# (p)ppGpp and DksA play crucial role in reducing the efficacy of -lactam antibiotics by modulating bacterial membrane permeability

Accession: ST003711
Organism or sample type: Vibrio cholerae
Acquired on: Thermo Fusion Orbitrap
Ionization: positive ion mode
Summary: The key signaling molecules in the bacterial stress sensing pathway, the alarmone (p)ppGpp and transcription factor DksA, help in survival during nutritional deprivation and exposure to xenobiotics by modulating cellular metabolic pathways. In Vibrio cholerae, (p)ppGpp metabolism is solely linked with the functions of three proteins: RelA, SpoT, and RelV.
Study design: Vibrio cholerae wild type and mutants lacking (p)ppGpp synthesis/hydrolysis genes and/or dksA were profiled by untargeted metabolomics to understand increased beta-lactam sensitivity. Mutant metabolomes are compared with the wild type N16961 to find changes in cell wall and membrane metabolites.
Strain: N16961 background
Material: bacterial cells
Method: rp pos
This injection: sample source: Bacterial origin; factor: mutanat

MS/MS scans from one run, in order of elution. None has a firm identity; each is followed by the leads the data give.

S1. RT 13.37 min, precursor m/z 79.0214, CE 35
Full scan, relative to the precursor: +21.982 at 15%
58.8980 <127> | 58.9856 <119> | 61.0109 <227> [C2H5S+ (H2O lost)] | 63.9981 <999> | 67.0929 <130> | 67.7266 <117> | 71.9157 <122> | 73.3914 <107> | 79.0217 <988> [C2H7OS+ (precursor)]
Result: [M+H]+ of C2H6OS; probably Dimethyl sulfoxide, C[S+](C)[O-] or a near isomer. Estimated probability 0.81.
Chance of each structure for C2H6OS [M+H]+: 38% Dimethyl sulfoxide, C[S+](C)[O-]; 10% 2-Mercaptoethanol, OCCS; 4% 1-sulfanylethanol, CC(O)S; 48% something else

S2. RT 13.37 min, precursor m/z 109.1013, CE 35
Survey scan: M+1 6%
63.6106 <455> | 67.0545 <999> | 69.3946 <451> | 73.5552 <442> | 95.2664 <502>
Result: The ion is C8H13+. A better scan would help confirm this. Much of the strong signal is not assigned to this ion.

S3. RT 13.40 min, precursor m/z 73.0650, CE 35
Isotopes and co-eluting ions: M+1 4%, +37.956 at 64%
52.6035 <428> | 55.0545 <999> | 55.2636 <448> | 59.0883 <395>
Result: The ion is C4H9O+. Much of the strong signal is not assigned to this ion.

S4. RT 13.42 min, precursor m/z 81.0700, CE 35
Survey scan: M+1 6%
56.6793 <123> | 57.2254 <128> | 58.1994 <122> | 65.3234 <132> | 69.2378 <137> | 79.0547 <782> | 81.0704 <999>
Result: The ion is C6H9+. A better scan would help confirm this.

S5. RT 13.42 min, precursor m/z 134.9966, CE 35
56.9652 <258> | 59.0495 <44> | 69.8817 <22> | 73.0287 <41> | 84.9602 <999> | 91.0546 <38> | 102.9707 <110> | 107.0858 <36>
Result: Reads as calcium adduct ion (CaC2H7O4+). Estimated probability 0.78. The spectrum may be mixed.

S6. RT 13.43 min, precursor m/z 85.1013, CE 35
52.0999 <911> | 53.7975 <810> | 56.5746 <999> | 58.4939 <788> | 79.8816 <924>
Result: Ion formula probably C6H13+. A better scan would help confirm this. Much of the strong signal is not assigned to this ion. The spectrum may be mixed.

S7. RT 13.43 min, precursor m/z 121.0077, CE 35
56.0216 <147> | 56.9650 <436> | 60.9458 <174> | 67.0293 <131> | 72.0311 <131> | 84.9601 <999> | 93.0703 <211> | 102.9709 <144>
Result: Reads as calcium adduct ion (CaC4H5N2+). A better scan would help confirm this. Estimated probability 0.90. The spectrum may be mixed.

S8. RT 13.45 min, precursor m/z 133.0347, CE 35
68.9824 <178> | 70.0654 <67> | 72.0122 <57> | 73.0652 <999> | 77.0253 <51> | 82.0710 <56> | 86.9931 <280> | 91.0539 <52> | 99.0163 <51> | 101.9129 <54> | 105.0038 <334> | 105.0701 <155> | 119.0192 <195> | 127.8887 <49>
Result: Reads as magnesium adduct ion (MgC3H9O4+). Estimated probability 0.97. The spectrum may be mixed.

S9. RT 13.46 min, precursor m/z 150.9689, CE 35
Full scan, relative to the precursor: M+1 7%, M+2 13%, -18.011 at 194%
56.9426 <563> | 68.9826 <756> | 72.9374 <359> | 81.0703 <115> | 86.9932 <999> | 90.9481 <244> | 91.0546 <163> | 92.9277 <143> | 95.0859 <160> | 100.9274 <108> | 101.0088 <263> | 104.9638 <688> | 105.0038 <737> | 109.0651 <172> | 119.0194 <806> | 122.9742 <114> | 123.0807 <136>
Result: Mass differences fit CO to 122.9742, CH2O2 to 104.9638, C2H4O2 to 90.9481. Formula: undetermined. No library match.

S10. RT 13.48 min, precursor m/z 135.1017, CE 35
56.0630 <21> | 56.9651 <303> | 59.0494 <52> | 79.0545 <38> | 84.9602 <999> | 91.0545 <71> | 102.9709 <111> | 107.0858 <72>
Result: Ion formula probably C6H15O3+. Much of the strong signal is not assigned to this ion. The spectrum may be mixed.

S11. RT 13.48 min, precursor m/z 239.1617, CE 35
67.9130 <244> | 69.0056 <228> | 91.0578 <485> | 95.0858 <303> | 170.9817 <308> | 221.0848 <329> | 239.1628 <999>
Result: Likely siloxane background ion. A better scan would help confirm this. Estimated probability 0.93. The spectrum may be mixed.

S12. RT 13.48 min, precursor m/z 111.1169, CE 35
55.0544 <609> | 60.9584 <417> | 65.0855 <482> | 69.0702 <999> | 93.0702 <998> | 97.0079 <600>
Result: The ion is C8H15+. The spectrum may be mixed.

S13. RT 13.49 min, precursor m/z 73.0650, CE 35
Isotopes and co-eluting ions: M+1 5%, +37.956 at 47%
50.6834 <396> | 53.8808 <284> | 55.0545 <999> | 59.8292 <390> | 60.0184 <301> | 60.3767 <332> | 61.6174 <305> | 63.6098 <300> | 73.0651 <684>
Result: The ion is C4H9O+. Much of the strong signal is not assigned to this ion.

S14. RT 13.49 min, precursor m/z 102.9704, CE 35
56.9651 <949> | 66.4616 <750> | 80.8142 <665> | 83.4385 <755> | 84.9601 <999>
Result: Likely inorganic or metal-containing ion. Estimated probability 0.80. The spectrum may be mixed.

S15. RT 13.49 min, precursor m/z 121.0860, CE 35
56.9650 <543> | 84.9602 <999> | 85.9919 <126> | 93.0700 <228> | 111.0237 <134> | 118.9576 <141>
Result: Ion formula probably C5H13O3+. A better scan would help confirm this. Much of the strong signal is not assigned to this ion. The spectrum may be mixed.

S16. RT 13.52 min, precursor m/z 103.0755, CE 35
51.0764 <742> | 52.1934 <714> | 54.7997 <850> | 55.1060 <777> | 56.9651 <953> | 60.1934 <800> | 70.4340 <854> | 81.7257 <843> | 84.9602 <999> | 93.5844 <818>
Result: Ion C5H11O2+, likely [M+H]+ of C5H10O2; structure open. Much of the strong signal is not assigned to this ion. The spectrum may be mixed.

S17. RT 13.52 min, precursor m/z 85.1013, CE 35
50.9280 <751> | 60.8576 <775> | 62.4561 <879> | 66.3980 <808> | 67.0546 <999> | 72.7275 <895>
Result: Ion formula probably C6H13+. A better scan would help confirm this. Much of the strong signal is not assigned to this ion. The spectrum may be mixed.

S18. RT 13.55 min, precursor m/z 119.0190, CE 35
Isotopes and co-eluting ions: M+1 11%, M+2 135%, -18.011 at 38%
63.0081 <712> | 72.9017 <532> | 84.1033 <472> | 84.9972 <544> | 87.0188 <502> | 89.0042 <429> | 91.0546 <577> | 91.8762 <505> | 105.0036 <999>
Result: Reads as magnesium adduct ion (MgC2H7O4+). A better scan would help confirm this. Estimated probability 0.73.

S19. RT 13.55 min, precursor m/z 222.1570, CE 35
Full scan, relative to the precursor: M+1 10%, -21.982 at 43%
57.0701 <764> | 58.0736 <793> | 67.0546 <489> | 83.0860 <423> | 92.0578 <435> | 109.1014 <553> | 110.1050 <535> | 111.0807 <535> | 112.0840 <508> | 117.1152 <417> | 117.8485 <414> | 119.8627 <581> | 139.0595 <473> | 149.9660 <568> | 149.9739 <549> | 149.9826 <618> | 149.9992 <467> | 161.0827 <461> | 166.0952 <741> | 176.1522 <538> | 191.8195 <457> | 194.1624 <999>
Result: The ion is C14H21O2+. What was isolated is the M+1 isotope of that ion.

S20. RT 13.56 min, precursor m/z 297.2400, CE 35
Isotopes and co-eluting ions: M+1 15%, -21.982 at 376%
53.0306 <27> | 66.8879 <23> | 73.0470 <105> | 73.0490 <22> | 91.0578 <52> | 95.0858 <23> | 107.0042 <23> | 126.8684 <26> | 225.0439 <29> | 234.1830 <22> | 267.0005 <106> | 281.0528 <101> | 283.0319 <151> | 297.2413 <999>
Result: The ion is C16H34NaO3+. This ion alone may not settle the call.

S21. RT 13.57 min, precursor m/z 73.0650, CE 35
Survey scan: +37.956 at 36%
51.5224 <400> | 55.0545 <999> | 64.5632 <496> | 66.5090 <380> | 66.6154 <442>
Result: The ion is C4H9O+. A better scan would help confirm this. Much of the strong signal is not assigned to this ion.

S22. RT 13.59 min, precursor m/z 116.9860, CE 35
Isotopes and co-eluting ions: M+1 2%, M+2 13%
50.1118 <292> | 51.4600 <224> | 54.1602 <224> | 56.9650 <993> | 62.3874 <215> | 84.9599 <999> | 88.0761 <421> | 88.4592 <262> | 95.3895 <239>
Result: Likely inorganic or metal-containing ion. A better scan would help confirm this. Estimated probability 0.78.
